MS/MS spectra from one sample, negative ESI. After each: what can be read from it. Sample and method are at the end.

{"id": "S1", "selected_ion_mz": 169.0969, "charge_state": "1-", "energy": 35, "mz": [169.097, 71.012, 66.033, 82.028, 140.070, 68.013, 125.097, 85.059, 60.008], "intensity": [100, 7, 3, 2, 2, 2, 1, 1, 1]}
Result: Ion formula probably C8H13N2O2-. This spectrum alone may not be enough to confirm it. RT 285 s.

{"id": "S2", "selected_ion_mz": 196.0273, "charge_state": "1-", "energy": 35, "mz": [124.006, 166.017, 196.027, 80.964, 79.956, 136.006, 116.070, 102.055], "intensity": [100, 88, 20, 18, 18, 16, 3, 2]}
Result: Neutral losses: CH2O to 166.017, C2H4O2 to 136.006. RT 288 s.

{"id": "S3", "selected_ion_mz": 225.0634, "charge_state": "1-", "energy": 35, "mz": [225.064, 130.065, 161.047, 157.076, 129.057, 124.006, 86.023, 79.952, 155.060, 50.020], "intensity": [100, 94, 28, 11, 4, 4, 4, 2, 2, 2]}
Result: Composition C11H10N2NaO2-; not identified further. Another ion of the same compound would help confirm this. RT 288 s.

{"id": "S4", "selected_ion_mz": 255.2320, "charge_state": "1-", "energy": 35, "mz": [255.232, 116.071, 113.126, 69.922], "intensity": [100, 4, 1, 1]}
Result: Ion formula probably C16H31O2-. RT 293 s.

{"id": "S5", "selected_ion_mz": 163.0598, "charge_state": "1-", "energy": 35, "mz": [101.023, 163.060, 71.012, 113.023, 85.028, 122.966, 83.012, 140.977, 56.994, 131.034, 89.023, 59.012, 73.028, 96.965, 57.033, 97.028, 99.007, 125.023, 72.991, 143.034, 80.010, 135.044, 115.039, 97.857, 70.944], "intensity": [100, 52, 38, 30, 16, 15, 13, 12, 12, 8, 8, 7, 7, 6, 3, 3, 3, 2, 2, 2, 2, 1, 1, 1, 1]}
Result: Composition C6H11O5-; not identified further. RT 303 s.

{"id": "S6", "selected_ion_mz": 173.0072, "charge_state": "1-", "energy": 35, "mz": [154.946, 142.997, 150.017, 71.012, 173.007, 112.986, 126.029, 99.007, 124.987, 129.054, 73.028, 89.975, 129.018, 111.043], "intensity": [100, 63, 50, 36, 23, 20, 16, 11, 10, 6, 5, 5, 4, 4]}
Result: Neutral losses: CH2O to 142.997, C2H4O2 to 112.986, C2H2O3 to 99.007. RT 303 s.

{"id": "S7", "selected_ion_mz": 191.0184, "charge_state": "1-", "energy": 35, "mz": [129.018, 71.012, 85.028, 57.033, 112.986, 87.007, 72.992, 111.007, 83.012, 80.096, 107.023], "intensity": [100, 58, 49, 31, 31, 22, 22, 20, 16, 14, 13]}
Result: Composition C6H7O7-; not identified further. RT 305 s.

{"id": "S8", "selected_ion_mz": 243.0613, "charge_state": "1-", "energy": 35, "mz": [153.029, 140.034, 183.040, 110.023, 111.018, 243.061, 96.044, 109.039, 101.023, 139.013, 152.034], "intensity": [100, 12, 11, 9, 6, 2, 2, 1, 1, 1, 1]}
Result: Neutral losses: C2H4O2 to 183.040. Composition C9H11N2O6-; not identified further. RT 315 s.

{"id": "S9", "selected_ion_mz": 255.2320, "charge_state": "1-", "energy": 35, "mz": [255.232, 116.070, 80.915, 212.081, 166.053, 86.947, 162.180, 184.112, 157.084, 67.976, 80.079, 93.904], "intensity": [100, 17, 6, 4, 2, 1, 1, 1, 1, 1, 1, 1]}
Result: Ion formula probably C16H31O2-. RT 319 s.

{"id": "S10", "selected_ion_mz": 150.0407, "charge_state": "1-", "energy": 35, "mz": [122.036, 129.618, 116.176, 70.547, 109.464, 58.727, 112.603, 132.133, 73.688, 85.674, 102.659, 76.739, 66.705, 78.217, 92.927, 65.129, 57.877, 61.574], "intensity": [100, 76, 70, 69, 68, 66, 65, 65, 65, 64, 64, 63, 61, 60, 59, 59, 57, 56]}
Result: Ion formula probably C4H8NO5-. Some main peaks are unassigned, so the spectrum may be mixed. RT 323 s.

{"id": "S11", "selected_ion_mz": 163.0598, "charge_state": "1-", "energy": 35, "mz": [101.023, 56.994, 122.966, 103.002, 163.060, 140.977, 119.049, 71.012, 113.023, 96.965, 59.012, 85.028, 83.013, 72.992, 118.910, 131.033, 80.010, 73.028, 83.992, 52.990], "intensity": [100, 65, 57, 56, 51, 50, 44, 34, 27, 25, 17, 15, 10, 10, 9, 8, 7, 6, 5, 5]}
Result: Composition C6H11O5-; not identified further. A better scan would help confirm this. Some main peaks are unassigned, so the spectrum may be mixed. The spectrum may be mixed. RT 326 s.

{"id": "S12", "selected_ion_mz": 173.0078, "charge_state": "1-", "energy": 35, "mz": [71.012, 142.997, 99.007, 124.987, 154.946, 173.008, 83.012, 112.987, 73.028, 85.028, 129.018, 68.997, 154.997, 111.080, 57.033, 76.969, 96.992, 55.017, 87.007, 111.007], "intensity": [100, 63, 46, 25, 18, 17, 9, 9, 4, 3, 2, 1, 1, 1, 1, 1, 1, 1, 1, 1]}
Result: Neutral losses: CH2O to 142.997, C2H2O3 to 99.007. Composition C6H5O6-; not identified further. A better scan would help confirm this. RT 330 s.

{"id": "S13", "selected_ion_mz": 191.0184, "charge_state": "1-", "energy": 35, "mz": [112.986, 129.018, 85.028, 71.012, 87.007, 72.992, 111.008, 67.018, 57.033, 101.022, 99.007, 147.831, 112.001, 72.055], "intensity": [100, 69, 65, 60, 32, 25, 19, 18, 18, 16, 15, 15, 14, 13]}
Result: Composition C6H7O7-; not identified further. A better scan would help confirm this. RT 330 s.

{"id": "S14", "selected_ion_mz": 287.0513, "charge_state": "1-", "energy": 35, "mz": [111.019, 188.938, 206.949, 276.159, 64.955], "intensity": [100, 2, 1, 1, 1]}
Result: Ion formula probably C10H11N2O8-. A better scan would help confirm this. RT 330 s.

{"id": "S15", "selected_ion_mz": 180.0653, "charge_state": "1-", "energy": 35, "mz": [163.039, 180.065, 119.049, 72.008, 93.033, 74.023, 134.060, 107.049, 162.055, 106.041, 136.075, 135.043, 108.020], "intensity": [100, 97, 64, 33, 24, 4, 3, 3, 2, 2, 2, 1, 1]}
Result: Neutral losses: NH3 to 163.039. Ion formula probably C9H10NO3-. This spectrum alone may not be enough to confirm it. RT 333 s.

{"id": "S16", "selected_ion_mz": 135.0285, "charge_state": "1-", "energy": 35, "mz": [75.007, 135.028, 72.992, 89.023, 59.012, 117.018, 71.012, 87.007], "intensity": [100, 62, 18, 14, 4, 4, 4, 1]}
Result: Neutral losses: CH2O2 to 89.023, C2H4O2 to 75.007. RT 336 s.

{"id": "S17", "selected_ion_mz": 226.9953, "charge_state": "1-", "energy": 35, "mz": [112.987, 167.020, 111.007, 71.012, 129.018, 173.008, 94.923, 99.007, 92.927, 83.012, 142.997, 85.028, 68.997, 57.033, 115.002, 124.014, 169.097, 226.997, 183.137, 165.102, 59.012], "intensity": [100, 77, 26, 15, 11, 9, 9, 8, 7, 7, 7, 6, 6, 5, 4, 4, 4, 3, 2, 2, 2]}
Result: Ion formula probably C6H8ClO7-. Another ion of the same compound would help confirm this. RT 339 s.

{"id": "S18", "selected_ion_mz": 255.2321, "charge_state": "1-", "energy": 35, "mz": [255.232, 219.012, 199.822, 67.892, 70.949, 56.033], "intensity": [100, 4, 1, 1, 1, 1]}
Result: Ion formula probably C16H31O2-. RT 342 s.

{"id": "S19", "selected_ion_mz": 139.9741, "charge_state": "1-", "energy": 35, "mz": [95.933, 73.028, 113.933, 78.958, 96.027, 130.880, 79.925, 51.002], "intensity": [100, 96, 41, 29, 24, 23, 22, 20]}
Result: Likely inorganic or metal-containing ion. Confidence 0.80. RT 343 s.

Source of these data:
Sample origin: Mus musculus
Instrument: Thermo Q Exactive Orbitrap
Preparation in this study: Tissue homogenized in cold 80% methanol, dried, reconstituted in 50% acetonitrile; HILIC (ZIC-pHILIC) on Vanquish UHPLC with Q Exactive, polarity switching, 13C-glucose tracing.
Run details: genotype: wild type; material: placenta; method: HILIC, polarity switching, 13C-glucose tracing; chromatography: HILIC; SeQuant ZIC-HILIC (150 x 2.1mm,5um)
Study: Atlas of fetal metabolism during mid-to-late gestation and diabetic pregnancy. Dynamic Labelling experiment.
